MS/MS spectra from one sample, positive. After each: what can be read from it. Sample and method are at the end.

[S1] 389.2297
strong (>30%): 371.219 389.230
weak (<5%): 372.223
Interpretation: [M+Na]+ of C21H34O5; best candidate, uncertain: Arbaprostil, CCCCCC(C)(O)C=CC1C(O)CC(=O)C1CC=CCCCC(=O)O. Likely class: Fatty Acyls. It comes off at 3.4 min.
Ranked candidates for C21H34O5 [M+Na]+: Arbaprostil, CCCCCC(C)(O)C=CC1C(O)CC(=O)C1CC=CCCCC(=O)O 65%; Prostaglandin E2 methyl ester, CCCCCC(O)C=CC1C(O)CC(=O)C1CC=CCCCC(=O)OC 4%; CCCCCC(O)C=CC1C(CCCCCCC(=O)O)=C(C=O)CC1O 3%; other 28%

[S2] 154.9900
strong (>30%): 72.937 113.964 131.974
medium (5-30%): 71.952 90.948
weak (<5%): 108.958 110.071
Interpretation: Likely inorganic or metal-containing ion. It comes off at 3.7 min.

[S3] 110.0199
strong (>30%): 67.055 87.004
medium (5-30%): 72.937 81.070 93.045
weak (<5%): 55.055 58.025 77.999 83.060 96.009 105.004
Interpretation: Reads as magnesium adduct ion (MgC2H4N3O+). A better scan would help confirm this. It comes off at 3.4 min.

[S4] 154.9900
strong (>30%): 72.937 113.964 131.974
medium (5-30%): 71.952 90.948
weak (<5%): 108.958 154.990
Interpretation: Likely inorganic or metal-containing ion. It comes off at 4.1 min.

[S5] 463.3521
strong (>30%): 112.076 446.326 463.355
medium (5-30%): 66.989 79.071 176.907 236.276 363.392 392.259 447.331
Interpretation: Composition C27H47N2O4+; not identified further. A better scan would help confirm this. It comes off at 3.7 min.

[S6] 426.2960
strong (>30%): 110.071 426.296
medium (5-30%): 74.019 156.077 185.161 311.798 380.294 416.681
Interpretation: Formula candidates: C22H40N3O5+ (score 0.15, explains 48%). Small ions: 156.077 C6H10N3O2+, 110.071 C5H8N3+. Possible markers: 110.071 (histidine immonium). It comes off at 3.8 min.

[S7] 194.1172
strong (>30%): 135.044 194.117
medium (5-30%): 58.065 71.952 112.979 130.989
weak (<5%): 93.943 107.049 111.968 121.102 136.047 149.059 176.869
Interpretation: Fragments: 135.044 C8H7O2+, 58.065 C3H8N+. C11H16NO2+; most likely C11H16NO2 as [M]+. No structure assigned. It comes off at 3.7 min.
Ranked candidates for C11H16NO2 [M]+: (4-carboxyphenyl)methyl-trimethylazanium, C[N+](C)(C)Cc1ccc(C(=O)O)cc1 48%; (3-carboxyphenyl)methyl-trimethylazanium, C[N+](C)(C)Cc1cccc(C(=O)O)c1 3%; other 49%

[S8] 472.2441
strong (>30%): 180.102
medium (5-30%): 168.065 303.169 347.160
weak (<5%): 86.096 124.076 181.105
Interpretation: Ion formula probably C25H34N3O6+. This ion alone may not settle the call. It comes off at 3.8 min.

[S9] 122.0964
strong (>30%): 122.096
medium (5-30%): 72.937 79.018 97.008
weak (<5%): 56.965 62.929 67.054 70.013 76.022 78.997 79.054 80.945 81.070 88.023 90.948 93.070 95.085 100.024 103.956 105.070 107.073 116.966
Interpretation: Composition C8H12N+; not identified further. A better scan would help confirm this. It comes off at 3.6 min.

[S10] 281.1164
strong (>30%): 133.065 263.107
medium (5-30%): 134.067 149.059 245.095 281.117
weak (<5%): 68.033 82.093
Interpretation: Main product ions: 263.107 C18H15O2+, 149.059 C9H9O2+, 133.065 C9H9O+. Composition C18H17O3+; not identified further. It comes off at 3.6 min.
Ranked candidates for C18H18O4 [M+H-H2O]+: Enterolactone, O=C1OCC(Cc2cccc(O)c2)C1Cc1cccc(O)c1 30%; other 70%

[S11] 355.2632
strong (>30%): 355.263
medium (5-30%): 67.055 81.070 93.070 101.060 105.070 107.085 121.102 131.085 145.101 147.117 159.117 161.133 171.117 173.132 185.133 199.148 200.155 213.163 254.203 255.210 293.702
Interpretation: Assigned ions: 213.163 C16H21+, 159.117 C12H15+. C24H35O2+; most likely C24H38O4 as [M+H-2H2O]+. No structure assigned. Likely class: Steroids and steroid derivatives. It comes off at 4.0 min.

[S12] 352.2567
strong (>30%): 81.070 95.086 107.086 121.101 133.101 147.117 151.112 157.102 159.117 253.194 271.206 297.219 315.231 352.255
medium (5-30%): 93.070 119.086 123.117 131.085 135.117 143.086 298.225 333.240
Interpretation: Small ions: 151.112 C10H15O+, 147.117 C11H15+, 133.101 C10H13+, 131.085 C10H11+, 121.101 C9H13+, 107.086 C8H11+, 95.086 C7H11+, 81.070 C6H9+. It comes off at 3.4 min.

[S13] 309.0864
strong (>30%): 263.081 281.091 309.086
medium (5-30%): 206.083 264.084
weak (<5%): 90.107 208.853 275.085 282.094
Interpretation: [M+H]+ of C17H12N2O4, probably Flazin, O=C(O)c1cc2c([nH]c3ccccc32)c(-c2ccc(CO)o2)n1. It comes off at 3.8 min.
Ranked candidates for C17H12N2O4 [M+H]+: Flazin, O=C(O)c1cc2c([nH]c3ccccc32)c(-c2ccc(CO)o2)n1 75%; other 25%

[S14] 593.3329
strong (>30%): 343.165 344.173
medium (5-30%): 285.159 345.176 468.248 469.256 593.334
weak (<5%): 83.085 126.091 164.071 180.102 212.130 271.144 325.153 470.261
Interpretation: C33H45N4O6+; most likely C33H44N4O6 as [M+H]+. No structure assigned. Likely class: Tetrapyrroles and derivatives. It comes off at 3.9 min.
Ranked candidates for C33H44N4O6 [M+H]+: CCC1=C(C)C(Cc2[nH]c(C=C3N=C(CC4NC(=O)C(C)C4CC)C(C)=C3CCC(=O)O)c(CCC(=O)O)c2C)NC1=O (in silico) 16%; other 84%

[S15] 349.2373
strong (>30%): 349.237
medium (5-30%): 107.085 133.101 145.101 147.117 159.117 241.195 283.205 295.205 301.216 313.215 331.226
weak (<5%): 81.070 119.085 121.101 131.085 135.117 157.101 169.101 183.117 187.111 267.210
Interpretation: [M+H]+ of C21H32O4; best candidate, uncertain: Alfadolone, CC12CC(=O)C3C(CCC4CC(O)CCC43C)C1CCC2C(=O)CO. Likely class: Steroids and steroid derivatives. It comes off at 3.4 min.
Ranked candidates for C21H32O4 [M+H]+: Alfadolone, CC12CC(=O)C3C(CCC4CC(O)CCC43C)C1CCC2C(=O)CO 61%; CC(=O)C1(O)CCC2C3CCC4CC(O)CCC4(C)C3C(=O)CC21C 7%; CC12CCCCC1CCC1C2C2CC3(C(O)O2)C(C(=O)CO)CCC13 5%; CC12CCC(O)CC1CCC1C2C(=O)CC2(C)C1CCC(=O)C2(C)O 4%; other 23%

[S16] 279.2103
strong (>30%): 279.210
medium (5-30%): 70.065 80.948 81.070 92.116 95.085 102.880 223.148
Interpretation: Mass differences fit C4H8 to 223.148. Small ions: 95.085 C7H11+, 81.070 C6H9+, 70.065 C4H8N+. Possible markers: 70.065 (proline immonium). It comes off at 4.0 min.

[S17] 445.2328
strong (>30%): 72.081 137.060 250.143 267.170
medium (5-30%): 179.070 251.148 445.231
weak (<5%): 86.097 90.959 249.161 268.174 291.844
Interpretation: Main product ions: 267.170 C14H23N2O3+, 250.143 C14H20NO3+, 179.070 C10H11O3+, 137.060 C8H9O2+, 72.081 C4H10N+. [M+H]+ of C24H32N2O6; best candidate, uncertain: JBIR-94, COc1cc(CCC(=O)NCCCCNC(=O)CCc2ccc(O)c(OC)c2)ccc1O. It comes off at 3.4 min.
Ranked candidates for C24H32N2O6 [M+H]+: JBIR-94, COc1cc(CCC(=O)NCCCCNC(=O)CCc2ccc(O)c(OC)c2)ccc1O 70%; other 30%

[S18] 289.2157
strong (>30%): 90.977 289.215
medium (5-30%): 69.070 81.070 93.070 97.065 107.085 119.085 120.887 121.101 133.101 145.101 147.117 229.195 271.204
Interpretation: Main product ions: 229.195 C17H25+, 145.101 C11H13+, 133.101 C10H13+, 121.101 C9H13+, 107.085 C8H11+, 97.065 C6H9O+. Composition C19H29O2+; not identified further. It comes off at 4.0 min.
Ranked candidates for C19H28O2 [M+H]+: CC(=O)OC1CCC2C3CCC4CCCCC4=C3CCC12 8%; CC(=O)OC1CCC2C(=CCC3C4CCCC4CCC23)C1 6%; other 86%

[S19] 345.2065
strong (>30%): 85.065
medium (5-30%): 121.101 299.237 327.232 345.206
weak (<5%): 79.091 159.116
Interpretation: Composition C21H29O4+; not identified further. A better scan would help confirm this. It comes off at 4.0 min.

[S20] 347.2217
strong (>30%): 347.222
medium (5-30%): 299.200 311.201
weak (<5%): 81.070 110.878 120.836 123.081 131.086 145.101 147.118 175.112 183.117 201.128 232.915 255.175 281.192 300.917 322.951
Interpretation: Fragments: 311.201 C21H27O2+, 299.200 C20H27O2+, 123.081 C8H11O+. C21H31O4+; most likely C21H30O4 as [M+H]+. No structure assigned. It comes off at 3.5 min.
Ranked candidates for C21H30O4 [M+H]+: 21-hydroxy-5beta-pregnane-3,11,20-trione, CC12CC(=O)C3C(CCC4CC(=O)CCC43C)C1CCC2C(=O)CO 21%; 19-Hydroxydeoxycorticosterone, CC12CCC3C(CCC4=CC(=O)CCC43CO)C1CCC2C(=O)CO 8%; CC12CCC(=O)C=C1CCC1C2CCC23COC(O)(CO)C2CCC13 5%; other 66%

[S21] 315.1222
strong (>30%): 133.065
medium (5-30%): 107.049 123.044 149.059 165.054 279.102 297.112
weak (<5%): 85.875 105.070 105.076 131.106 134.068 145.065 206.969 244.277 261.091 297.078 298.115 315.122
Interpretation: Tentatively 6-Hydroxyenterolactone, O=C1OCC(Cc2cccc(O)c2)C1Cc1cc(O)ccc1O or a related isomer (C18H18O5, [M+H]+). Likely class: Furanoid lignans. It comes off at 3.6 min.
Ranked candidates for C18H18O5 [M+H]+: 5-Hydroxyenterolactone, O=C1OCC(Cc2cccc(O)c2)C1Cc1cc(O)cc(O)c1 26%; 4'-Hydroxyenterolactone, O=C1OCC(Cc2ccc(O)c(O)c2)C1Cc1cccc(O)c1 10%; 4-Hydroxyenterolactone, O=C1OCC(Cc2cccc(O)c2)C1Cc1ccc(O)c(O)c1 8%; 6'-Hydroxyenterolactone, O=C1OCC(Cc2cc(O)ccc2O)C1Cc1cccc(O)c1 4%; 6-Hydroxyenterolactone, O=C1OCC(Cc2cccc(O)c2)C1Cc1cc(O)ccc1O 4%; other 48%

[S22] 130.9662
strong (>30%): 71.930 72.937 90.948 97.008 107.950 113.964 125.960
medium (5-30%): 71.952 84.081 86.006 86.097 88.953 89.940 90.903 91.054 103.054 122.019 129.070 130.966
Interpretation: Likely inorganic or metal-containing ion. It comes off at 3.7 min.

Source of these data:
Organism or sample type: Rattus norvegicus
Instrument: Q Exactive
Method: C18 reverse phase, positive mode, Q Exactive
Extract: 50% MeOH
Material: cecum
Setting: site MI
Title: CMI - SEED - Cecum Metabolomics
Keywords: rat, cecum, SEED, CMI
